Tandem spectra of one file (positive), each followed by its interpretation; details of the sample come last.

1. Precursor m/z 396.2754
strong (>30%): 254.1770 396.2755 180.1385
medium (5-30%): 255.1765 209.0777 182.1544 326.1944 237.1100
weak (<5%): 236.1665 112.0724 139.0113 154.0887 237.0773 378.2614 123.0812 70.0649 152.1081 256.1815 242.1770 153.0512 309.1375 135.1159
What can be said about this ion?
Tentative composition C22H38NO5+. A better scan would help confirm this. RT 294 s.
Peaks: 396.2755 = C22H38NO5+ (precursor) | 254.1770 = C14H24NO3+ | 236.1665 = C14H22NO2+ | 182.1544 = C11H20NO+ | 180.1385 = C11H18NO+ | 154.0887 = C8H12NO2+

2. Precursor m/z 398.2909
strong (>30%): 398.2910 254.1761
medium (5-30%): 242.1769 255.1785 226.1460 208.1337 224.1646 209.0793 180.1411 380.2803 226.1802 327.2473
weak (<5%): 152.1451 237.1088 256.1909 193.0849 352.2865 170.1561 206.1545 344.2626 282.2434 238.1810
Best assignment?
Candidate ion formulas, none certain: C20H41NNaO5+, score 0.09. Neutral losses: H2O to 380.2803. RT 303 s.

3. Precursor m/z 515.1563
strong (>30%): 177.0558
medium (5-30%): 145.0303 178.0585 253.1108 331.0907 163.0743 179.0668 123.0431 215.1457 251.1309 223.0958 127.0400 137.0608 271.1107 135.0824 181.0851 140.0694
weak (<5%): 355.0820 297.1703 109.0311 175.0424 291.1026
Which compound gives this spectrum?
Tentative composition C26H27O11+. RT 289 s.
Peaks: 355.0820 = C19H15O7+ | 291.1026 = C19H15O3+ | 253.1108 = C13H17O5+ | 251.1309 = C14H19O4+ | 215.1457 = C15H19O+ | 177.0558 = C10H9O3+ | 175.0424 = C10H7O3+ | 145.0303 = C9H5O2+ | 137.0608 = C8H9O2+ | 135.0824 = C9H11O+ | 127.0400 = C6H7O3+ | 109.0311 = C6H5O2+

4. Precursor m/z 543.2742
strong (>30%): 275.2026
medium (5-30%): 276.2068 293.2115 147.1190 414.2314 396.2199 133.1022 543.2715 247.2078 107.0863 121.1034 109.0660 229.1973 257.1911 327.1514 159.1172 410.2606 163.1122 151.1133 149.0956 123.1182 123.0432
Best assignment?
Neutral losses: C5H7NO3 to 414.2314. Fragments with one fitting formula: 147.1190 C11H15+, 121.1034 C9H13+. RT 322 s.

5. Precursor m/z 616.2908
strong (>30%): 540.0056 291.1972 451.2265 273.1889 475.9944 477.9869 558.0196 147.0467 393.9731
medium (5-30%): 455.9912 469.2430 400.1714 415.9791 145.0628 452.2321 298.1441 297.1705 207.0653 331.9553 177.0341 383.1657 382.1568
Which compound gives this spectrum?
Tentative composition C28H46N3O10S+. A better scan would help confirm this. RT 288 s.
Peaks: 147.0467 = C9H7O2+ | 145.0628 = C5H9N2O3+

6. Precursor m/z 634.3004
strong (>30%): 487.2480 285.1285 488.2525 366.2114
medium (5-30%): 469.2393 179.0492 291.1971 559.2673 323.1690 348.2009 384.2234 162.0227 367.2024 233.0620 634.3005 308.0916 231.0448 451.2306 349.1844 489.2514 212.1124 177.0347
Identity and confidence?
Likely formula C28H47N3O11S ([M+H]+, ion C28H48N3O11S+). RT 289 s.
Peaks: 634.3005 = C28H48N3O11S+ (precursor) | 559.2673 = C27H43O10S+ (loss of CH5N3O) | 212.1124 = C11H18NOS+ | 162.0227 = C5H8NO3S+
Possible structures for C28H47N3O11S [M+H]+ (probability): CCCCCC(O)C=CC1C(SCC(NC(=O)CCC(N)C(=O)O)C(=O)NCC(=O)O)CC(O)C1CC(O)CCC(=O)O (in silico) 0.15 | not listed 0.85

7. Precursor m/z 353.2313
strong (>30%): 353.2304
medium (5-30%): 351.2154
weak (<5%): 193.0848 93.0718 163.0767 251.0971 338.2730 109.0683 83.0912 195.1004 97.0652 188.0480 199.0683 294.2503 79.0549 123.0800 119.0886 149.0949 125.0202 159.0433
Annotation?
Tentative composition C18H34NaO5+. A better scan would help confirm this. RT 312 s.

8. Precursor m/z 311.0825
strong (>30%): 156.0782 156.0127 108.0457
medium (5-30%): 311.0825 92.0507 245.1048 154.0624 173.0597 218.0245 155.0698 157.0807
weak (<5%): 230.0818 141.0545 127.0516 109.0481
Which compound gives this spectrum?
[M+H]+ of C12H14N4O4S, probably Sulfadimethoxine, COc1cc(NS(=O)(=O)c2ccc(N)cc2)nc(OC)n1. Likely class: Benzene and substituted derivatives. RT 260 s.
Peaks: 311.0825 = C12H15N4O4S+ (precursor) | 245.1048 = C12H13N4O2+ (loss of H2O2S) | 218.0245 = C6H8N3O4S+ (piece *S(=O)(=O)Nc1cc(OC)nc(OC)n1) | 156.0782 = C6H10N3O2+ (piece *Nc1cc(OC)nc(OC)n1) | 156.0127 = C6H6NO2S+ (piece *S(=O)(=O)c1ccc(N)cc1) | 154.0624 = C6H8N3O2+ (piece *Nc1cc(OC)nc(OC)n1) | 108.0457 = C6H6NO+ | 92.0507 = C6H6N+ (piece *c1ccc(N)cc1)
Possible structures for C12H14N4O4S [M+H]+ (probability): Sulfadimethoxine, COc1cc(NS(=O)(=O)c2ccc(N)cc2)nc(OC)n1 0.79 | sulphamoprine, COc1cc(OC)nc(NS(=O)(=O)c2ccc(N)cc2)n1 0.09 | Sulfadoxine, COc1ncnc(NS(=O)(=O)c2ccc(N)cc2)c1OC 0.05 | not listed 0.07

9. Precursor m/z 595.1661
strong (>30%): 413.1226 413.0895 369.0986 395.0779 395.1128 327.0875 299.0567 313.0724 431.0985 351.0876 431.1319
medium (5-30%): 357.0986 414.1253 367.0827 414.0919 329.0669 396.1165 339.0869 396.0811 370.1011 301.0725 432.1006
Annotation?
Tentative composition C27H31O15+. RT 247 s.
Peaks: 431.0985 = C21H19O10+ | 413.0895 = C21H17O9+ | 395.1128 = C22H19O7+ | 369.0986 = C20H17O7+ | 367.0827 = C20H15O7+ | 357.0986 = C19H17O7+ | 351.0876 = C20H15O6+ | 339.0869 = C19H15O6+ | 329.0669 = C17H13O7+ | 327.0875 = C18H15O6+ | 313.0724 = C17H13O6+ | 301.0725 = C16H13O6+ | 299.0567 = C16H11O6+

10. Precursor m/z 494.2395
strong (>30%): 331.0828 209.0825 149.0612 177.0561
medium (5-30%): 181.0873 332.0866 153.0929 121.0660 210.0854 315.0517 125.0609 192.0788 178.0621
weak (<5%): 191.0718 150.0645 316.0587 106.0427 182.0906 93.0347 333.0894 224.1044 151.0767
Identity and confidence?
Likely formula C25H32O9 ([M+NH4]+, ion C25H36NO9+). RT 250 s.
Peaks: 191.0718 = C11H11O3+ | 181.0873 = C10H13O3+ | 177.0561 = C10H9O3+ | 153.0929 = C9H13O2+ | 149.0612 = C9H9O2+ | 125.0609 = C7H9O2+ | 121.0660 = C8H9O+
Possible structures for C25H32O9 [M+NH4]+ (probability): COc1cc(C(OC(C)=O)C(C)Oc2c(OC)cc(C=CCO)cc2OC)cc(OC)c1OC 0.12 | not listed 0.88

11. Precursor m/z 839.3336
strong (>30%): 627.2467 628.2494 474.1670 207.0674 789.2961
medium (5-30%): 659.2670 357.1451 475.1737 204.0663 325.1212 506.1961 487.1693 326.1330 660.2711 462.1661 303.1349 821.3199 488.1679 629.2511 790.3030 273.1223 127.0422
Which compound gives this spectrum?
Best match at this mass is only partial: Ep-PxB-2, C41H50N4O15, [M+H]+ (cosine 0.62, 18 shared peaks). Neutral losses: C6H12O6 to 659.2670. RT 253 s.

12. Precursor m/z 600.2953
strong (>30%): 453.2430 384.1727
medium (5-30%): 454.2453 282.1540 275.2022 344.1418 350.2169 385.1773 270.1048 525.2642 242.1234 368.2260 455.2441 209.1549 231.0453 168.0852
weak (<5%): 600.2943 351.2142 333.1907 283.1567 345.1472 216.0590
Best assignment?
Tentative composition C28H46N3O9S+. A better scan would help confirm this. RT 317 s.
Peaks: 600.2943 = C28H46N3O9S+ (precursor) | 525.2642 = C26H41N2O7S+ (loss of C2H5NO2) | 344.1418 = C12H26NO8S+ | 275.2022 = C18H27O2+ | 209.1549 = C13H21O2+ | 168.0852 = C9H14NS+

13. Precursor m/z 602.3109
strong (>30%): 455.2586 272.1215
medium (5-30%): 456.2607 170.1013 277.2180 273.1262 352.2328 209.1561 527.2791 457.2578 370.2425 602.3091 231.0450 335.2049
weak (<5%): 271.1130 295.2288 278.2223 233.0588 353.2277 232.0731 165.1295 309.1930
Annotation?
Candidate ion formulas, none certain: C31H44N3O9+, score 0.24. RT 327 s.

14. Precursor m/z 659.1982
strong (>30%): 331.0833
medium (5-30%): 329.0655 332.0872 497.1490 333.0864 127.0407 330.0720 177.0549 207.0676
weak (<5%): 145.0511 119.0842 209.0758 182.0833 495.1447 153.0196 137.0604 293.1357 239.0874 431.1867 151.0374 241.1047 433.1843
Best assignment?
Candidate ion formulas, none certain: C24H39N2O17S+, score 0.16. Neutral losses: C6H10O5 to 497.1490. RT 277 s.

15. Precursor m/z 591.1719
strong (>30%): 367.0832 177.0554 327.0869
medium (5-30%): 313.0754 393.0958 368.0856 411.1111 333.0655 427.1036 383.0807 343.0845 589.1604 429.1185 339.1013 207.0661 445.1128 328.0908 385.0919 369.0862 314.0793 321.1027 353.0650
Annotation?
Likely formula C28H30O14 ([M+H]+, ion C28H31O14+). Likely class: Flavonoids. A better scan would help confirm this. RT 263 s.
Peaks: 445.1128 = C22H21O10+ | 429.1185 = C22H21O9+ | 427.1036 = C22H19O9+ | 411.1111 = C22H19O8+ | 385.0919 = C20H17O8+ | 383.0807 = C20H15O8+ | 367.0832 = C20H15O7+ | 343.0845 = C18H15O7+ | 333.0655 = C16H13O8+ | 327.0869 = C18H15O6+ | 313.0754 = C17H13O6+ | 207.0661 = C11H11O4+ | 177.0554 = C10H9O3+
Possible structures for C28H30O14 [M+H]+ (probability): COc1cc(-c2cc(=O)c3c(O)c(C4OC(C)C(O)C(=O)C4OC4OC(C)C(O)C(O)C4O)c(O)cc3o2)ccc1O (in silico) 0.11 | not listed 0.89

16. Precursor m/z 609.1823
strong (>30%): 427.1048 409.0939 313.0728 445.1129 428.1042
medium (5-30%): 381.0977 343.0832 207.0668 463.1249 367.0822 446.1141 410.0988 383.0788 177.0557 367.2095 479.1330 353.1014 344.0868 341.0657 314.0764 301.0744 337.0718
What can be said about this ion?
Tentatively COc1cc2oc(-c3ccc(O)c(O)c3)cc(=O)c2c(O)c1C1OC(CO)C(O)C(O)C1OC1OC(C)C(O)C(O)C1O or a related isomer (C28H32O15, [M+H]+). Likely class: Flavonoids. RT 265 s.
Peaks: 463.1249 = C22H23O11+ | 445.1129 = C22H21O10+ | 427.1048 = C22H19O9+ | 383.0788 = C20H15O8+ | 381.0977 = C21H17O7+ | 367.0822 = C20H15O7+ | 343.0832 = C18H15O7+ | 341.0657 = C18H13O7+ | 337.0718 = C19H13O6+ | 313.0728 = C17H13O6+ | 301.0744 = C16H13O6+ | 207.0668 = C11H11O4+ | 177.0557 = C10H9O3+

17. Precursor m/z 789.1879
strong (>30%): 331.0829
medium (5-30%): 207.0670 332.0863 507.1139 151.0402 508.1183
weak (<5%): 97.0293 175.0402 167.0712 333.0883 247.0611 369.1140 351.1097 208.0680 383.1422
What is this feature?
Likely formula C36H36O20 ([M+H]+, ion C36H37O20+). RT 259 s.
Peaks: 507.1139 = C23H23O13+ | 331.0829 = C17H15O7+ | 207.0670 = C11H11O4+ | 175.0402 = C10H7O3+ | 151.0402 = C8H7O3+ | 97.0293 = C5H5O2+

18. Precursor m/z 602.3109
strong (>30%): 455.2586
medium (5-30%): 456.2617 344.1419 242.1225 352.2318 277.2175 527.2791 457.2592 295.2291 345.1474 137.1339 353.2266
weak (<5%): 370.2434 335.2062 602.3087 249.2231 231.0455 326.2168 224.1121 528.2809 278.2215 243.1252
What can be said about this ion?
Candidate ion formulas, none certain: C31H44N3O9+, score 0.17. RT 329 s.

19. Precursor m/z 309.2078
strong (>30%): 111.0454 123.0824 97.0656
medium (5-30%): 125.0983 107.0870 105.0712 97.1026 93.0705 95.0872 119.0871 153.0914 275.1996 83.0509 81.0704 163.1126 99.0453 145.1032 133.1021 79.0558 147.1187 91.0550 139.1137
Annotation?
Tentatively the lipid FA 18:4;O2 (C18H28O4, [M+H]+). RT 317 s.
Peaks: 163.1126 = C11H15O+ | 153.0914 = C9H13O2+ | 147.1187 = C11H15+ | 145.1032 = C11H13+ | 139.1137 = C9H15O+ | 133.1021 = C10H13+ | 125.0983 = C8H13O+ | 123.0824 = C8H11O+ | 119.0871 = C9H11+ | 111.0454 = C6H7O2+ | 107.0870 = C8H11+ | 105.0712 = C8H9+ | 99.0453 = C5H7O2+ | 97.1026 = C7H13+ | 97.0656 = C6H9O+ | 95.0872 = C7H11+ | 93.0705 = C7H9+ | 91.0550 = C7H7+ | 83.0509 = C5H7O+ | 81.0704 = C6H9+ | 79.0558 = C6H7+

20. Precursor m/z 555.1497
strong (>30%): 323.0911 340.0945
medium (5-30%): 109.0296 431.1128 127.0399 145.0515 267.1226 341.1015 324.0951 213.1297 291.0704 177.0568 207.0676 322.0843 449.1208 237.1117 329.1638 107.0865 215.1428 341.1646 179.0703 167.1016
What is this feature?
Candidate ion formulas, none certain: C26H28NaO12+, score 0.21. RT 279 s.

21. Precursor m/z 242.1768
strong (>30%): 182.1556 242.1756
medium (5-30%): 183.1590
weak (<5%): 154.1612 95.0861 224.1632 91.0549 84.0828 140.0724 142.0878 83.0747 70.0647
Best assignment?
Likely formula C13H23NO3 ([M+H]+, ion C13H24NO3+). RT 251 s.
Peaks: 242.1756 = C13H24NO3+ (precursor) | 182.1556 = C11H20NO+ (loss of C2H4O2) | 154.1612 = C10H20N+ (loss of C3H4O3)

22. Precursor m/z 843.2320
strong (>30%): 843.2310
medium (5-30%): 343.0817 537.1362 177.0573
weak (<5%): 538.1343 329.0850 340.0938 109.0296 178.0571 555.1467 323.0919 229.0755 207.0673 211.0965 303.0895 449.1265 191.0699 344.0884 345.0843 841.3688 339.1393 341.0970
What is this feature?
[M+Na]+ of C38H44O20; probably Smiglaside C (Not validated), COc1cc(C=CC(=O)OCC2OC(CO)(OC3OC(COC(C)=O)C(OC(C)=O)C(O)C3OC(C)=O)C(OC(=O)C=Cc3ccc(O)c(OC)c3)C2O)ccc1O or a near isomer. Likely class: Carboxylic acids and derivatives. A better scan would help confirm this. RT 306 s.
Peaks: 843.2310 = C38H44NaO20+ (precursor) | 207.0673 = C11H11O4+ | 191.0699 = C9H12NaO3+ | 177.0573 = C10H9O3+ | 109.0296 = C6H5O2+
Possible structures for C38H44O20 [M+Na]+ (probability): Smiglaside C (Not validated), COc1cc(C=CC(=O)OCC2OC(CO)(OC3OC(COC(C)=O)C(OC(C)=O)C(O)C3OC(C)=O)C(OC(=O)C=Cc3ccc(O)c(OC)c3)C2O)ccc1O 0.34 | COc1cc(C=CC(=O)OCC2OC(COC(C)=O)(OC3OC(COC(C)=O)C(O)C(O)C3OC(C)=O)C(OC(=O)C=Cc3ccc(O)c(OC)c3)C2O)ccc1O 0.03 | not listed 0.63

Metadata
Source given for the study: food metagenome
MS platform: maXis
Material: food and beverage
Extract: ethanol
Method: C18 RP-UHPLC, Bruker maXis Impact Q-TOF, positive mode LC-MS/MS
Dataset: Global Foodomics dataset 3500
